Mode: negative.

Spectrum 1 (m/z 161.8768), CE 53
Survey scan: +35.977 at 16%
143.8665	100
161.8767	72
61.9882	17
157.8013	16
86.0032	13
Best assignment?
Likely inorganic or metal-containing ion. Estimated probability 0.65. RT 1531 s.

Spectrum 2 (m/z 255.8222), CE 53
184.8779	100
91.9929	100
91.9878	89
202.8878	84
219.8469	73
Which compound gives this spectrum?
Likely inorganic or metal-containing ion. Estimated probability 0.80. RT 1532 s.

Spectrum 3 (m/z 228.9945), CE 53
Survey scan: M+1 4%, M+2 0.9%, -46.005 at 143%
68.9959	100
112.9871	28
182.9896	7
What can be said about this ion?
Tentative composition C4H3F6O4-. Estimated probability 0.84. RT 1534 s.
Assigned peaks: 68.9959 CF3- (loss of C3H3F3O4) | 182.9896 C3HF6O2- (loss of CH2O2)

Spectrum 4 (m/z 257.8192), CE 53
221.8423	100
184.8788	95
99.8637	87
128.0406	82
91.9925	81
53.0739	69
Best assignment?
Likely inorganic or metal-containing ion. A better scan would help confirm this. Estimated probability 0.78. RT 1535 s.

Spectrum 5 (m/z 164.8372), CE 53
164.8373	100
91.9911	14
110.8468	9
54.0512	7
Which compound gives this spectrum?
Likely inorganic or metal-containing ion. A better scan would help confirm this. Estimated probability 0.78. RT 1541 s.

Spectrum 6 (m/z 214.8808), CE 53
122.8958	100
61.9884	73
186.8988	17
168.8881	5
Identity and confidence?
Likely inorganic or metal-containing ion. Estimated probability 0.80. RT 1544 s.

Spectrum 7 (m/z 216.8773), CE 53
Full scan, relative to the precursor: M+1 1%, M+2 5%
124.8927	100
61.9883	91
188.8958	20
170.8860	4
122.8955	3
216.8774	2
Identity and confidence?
Likely inorganic or metal-containing ion. Estimated probability 0.80. RT 1547 s.

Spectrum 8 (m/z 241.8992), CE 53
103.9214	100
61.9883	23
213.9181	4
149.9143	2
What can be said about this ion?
Likely inorganic or metal-containing ion. Estimated probability 0.80. RT 1547 s.

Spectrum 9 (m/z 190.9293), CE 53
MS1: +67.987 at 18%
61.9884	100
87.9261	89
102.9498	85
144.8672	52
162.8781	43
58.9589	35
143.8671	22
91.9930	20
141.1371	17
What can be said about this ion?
Likely inorganic or metal-containing ion. Estimated probability 0.80. RT 1547 s.

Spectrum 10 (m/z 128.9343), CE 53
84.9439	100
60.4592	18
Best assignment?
Likely inorganic or metal-containing ion. A better scan would help confirm this. Estimated probability 0.78. The spectrum may be mixed. RT 1548 s.

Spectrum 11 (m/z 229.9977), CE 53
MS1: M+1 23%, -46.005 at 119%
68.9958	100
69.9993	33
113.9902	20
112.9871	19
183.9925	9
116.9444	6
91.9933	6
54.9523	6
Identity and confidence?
Tentative composition C4H3F6O4-. The selected precursor is its M+1 isotope peak. Estimated probability 0.81. RT 1551 s.

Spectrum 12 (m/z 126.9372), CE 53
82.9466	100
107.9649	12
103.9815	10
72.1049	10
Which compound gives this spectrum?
Likely inorganic or metal-containing ion. Estimated probability 0.65. RT 1554 s.

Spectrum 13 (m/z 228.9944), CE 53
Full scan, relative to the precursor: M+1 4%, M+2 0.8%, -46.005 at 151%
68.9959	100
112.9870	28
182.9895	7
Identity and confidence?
Tentative composition C4H3F6O4-. Estimated probability 0.84. RT 1557 s.
Assigned peaks: 68.9959 CF3- (loss of C3H3F3O4) | 182.9895 C3HF6O2- (loss of CH2O2)

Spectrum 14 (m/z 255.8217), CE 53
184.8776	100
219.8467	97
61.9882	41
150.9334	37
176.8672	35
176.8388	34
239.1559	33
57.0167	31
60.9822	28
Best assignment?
Likely inorganic or metal-containing ion. Estimated probability 0.65. RT 1560 s.

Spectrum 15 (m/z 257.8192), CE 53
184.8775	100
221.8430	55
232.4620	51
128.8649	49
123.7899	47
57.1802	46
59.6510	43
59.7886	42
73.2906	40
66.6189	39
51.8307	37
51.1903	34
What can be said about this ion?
Likely inorganic or metal-containing ion. A better scan would help confirm this. Estimated probability 0.78. RT 1560 s.

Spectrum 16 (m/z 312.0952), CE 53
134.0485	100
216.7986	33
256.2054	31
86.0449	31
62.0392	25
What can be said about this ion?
[M+HCOO]- of C10H13N5O4; a weak lead is Adenosine, Nc1ncnc2c1ncn2C1OC(CO)C(O)C1O or something close to it. RT 1564 s.

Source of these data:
Acquired on: Thermo Q Exactive Orbitrap
Preparation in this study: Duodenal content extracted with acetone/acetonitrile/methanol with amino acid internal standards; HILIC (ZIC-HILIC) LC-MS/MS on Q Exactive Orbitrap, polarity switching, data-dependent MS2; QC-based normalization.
Run type: pooled QC
Sample metadata: chromatography: HILIC; Merck SeQuant ZIC-HILIC (150 x 2.1 mm, 5 µm); treatment group: Quality Control; sample source: Quality Control
Study: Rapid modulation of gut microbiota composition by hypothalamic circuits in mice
